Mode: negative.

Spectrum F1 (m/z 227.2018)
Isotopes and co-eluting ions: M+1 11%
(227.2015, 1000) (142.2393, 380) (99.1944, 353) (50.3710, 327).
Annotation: Ion formula C14H27O2-; adduct and structure open. A better scan would help confirm this. Some main peaks are unassigned, so the spectrum may be mixed. Retention time: 15.9 min. Energy setting: 77.

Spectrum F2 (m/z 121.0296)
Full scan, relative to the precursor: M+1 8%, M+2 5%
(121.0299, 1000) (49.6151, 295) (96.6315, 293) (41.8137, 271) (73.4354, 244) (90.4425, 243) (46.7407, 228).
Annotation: Best ion formula, uncertain: C7H5O2-. A better scan would help confirm this. Retention time: 16.0 min. Energy setting: 77.

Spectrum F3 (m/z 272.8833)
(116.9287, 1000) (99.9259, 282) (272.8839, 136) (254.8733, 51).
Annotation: Likely inorganic or metal-containing ion. A better scan would help confirm this. Retention time: 16.5 min. Energy setting: 77.

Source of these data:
Organism: Escherichia coli
Instrument: Thermo Orbitrap Exploris 240
Dose: 4x MIC
Time: 2 h
Material: bacterial cell pellet
Strain: clinical isolate
Project: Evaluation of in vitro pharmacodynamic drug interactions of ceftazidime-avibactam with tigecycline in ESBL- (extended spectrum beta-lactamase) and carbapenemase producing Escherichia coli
